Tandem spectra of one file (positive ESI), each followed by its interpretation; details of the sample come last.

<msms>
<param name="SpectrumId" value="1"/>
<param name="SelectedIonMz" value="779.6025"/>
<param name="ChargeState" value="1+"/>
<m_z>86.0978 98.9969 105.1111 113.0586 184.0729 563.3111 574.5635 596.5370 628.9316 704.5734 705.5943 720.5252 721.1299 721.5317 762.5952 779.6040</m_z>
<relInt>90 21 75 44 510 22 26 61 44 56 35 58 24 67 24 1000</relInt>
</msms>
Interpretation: Ion formula probably C43H85N2NaO6P+. Confidence 0.74. It comes off at 5.4 min.
Peak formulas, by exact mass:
113.0586 C6H9O2+
720.5252 C40H76NNaO6P+ loss of C3H9N
779.6040 C43H85N2NaO6P+ (precursor)

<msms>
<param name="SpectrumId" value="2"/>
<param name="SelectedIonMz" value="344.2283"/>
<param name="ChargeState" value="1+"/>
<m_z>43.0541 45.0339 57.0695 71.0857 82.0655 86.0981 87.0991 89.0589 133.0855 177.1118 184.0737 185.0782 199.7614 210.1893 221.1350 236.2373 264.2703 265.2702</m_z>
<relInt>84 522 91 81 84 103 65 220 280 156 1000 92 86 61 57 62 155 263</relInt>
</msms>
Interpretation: Mass differences fit SO3 to 264.2703. Low-mass fragments fit 89.0589 C4H9O2+, 82.0655 C5H8N+, 71.0857 C5H11+, 57.0695 C4H9+, 45.0339 C2H5O+, 43.0541 C3H7+. Possible markers: 89.0589 (polyethylene glycol unit). It comes off at 5.4 min.

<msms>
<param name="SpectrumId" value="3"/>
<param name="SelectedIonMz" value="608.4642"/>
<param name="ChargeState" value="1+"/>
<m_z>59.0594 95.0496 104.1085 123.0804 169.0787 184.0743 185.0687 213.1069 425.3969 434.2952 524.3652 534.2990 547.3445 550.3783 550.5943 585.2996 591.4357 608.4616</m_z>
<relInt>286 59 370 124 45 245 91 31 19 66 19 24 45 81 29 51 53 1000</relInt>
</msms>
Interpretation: Composition C32H67NO7P+; not identified further. It comes off at 5.7 min.

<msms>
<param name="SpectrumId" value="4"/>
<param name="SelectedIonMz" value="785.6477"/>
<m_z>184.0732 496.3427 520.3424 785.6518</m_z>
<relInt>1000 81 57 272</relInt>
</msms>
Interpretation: Probably SM 40:2;O2, C45H89N2O6P, as [M+H]+. A better scan would help confirm this. Confidence 0.75. It comes off at 5.8 min.
Peak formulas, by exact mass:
184.0732 C5H15NO4P+
785.6518 C45H90N2O6P+ (precursor)

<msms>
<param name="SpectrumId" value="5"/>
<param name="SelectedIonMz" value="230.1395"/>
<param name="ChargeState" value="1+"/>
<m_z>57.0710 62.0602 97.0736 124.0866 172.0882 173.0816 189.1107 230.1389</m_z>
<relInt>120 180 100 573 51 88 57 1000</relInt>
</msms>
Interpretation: Ion formula probably C12H16N5+. A better scan would help confirm this. Confidence 0.72. It comes off at 5.9 min.
Peak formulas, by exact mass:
57.0710 C4H9+
124.0866 C6H10N3+
173.0816 C9H9N4+ loss of C3H7N
230.1389 C12H16N5+ (precursor)

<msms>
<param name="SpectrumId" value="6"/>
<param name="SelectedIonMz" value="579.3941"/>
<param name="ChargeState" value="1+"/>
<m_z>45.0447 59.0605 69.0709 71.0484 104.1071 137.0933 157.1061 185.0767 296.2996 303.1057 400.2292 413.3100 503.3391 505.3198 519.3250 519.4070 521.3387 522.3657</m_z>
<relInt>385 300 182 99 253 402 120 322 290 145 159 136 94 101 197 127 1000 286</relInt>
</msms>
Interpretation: Low-mass fragments fit 104.1071 C5H14NO+, 69.0709 C5H9+, 59.0605 C2H7N2+. Possible markers: 104.1071 (choline). It comes off at 6.1 min.

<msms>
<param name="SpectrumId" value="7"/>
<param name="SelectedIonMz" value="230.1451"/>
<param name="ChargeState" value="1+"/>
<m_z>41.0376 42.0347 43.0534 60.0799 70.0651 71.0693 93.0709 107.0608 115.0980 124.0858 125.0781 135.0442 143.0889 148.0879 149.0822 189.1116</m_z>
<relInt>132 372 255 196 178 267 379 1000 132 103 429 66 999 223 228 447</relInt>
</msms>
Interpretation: Low-mass fragments fit 60.0799 C3H10N+, 43.0534 C3H7+. It comes off at 9.3 min.

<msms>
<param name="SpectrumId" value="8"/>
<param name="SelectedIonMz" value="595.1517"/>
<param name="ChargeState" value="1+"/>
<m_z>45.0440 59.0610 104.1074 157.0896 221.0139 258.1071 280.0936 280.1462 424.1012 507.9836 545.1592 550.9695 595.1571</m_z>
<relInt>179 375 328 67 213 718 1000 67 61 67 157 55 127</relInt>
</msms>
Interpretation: Low-mass fragments fit 104.1074 C5H14NO+, 59.0610 C2H7N2+. Possible markers: 104.1074 (choline). It comes off at 12.2 min.

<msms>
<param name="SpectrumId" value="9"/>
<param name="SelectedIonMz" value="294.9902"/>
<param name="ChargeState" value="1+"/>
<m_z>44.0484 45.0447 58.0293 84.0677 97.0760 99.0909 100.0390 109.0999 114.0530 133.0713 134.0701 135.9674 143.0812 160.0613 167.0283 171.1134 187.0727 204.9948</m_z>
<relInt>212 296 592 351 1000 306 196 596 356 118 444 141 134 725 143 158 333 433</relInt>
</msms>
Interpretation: Low-mass fragments fit 58.0293 C2H4NO+, 44.0484 C2H6N+. It comes off at 13.8 min.

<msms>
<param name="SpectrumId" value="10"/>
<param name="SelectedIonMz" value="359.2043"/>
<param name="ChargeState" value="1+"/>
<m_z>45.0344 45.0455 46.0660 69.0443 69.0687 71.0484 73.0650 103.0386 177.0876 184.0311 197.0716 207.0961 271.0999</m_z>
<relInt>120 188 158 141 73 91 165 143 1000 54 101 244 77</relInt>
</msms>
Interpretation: Low-mass fragments fit 103.0386 C4H7O3+, 69.0687 C5H9+, 69.0443 C3H5N2+, 46.0660 C2H8N+, 45.0344 C2H5O+. Candidate ion formulas, none certain: C14H27N6O5+ (score 0.09, explains 85%). It comes off at 21.0 min.

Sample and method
Source: Homo sapiens
Instrument: 6545 Q-TOF LC/MS
Dose: 2 uL injection
Project: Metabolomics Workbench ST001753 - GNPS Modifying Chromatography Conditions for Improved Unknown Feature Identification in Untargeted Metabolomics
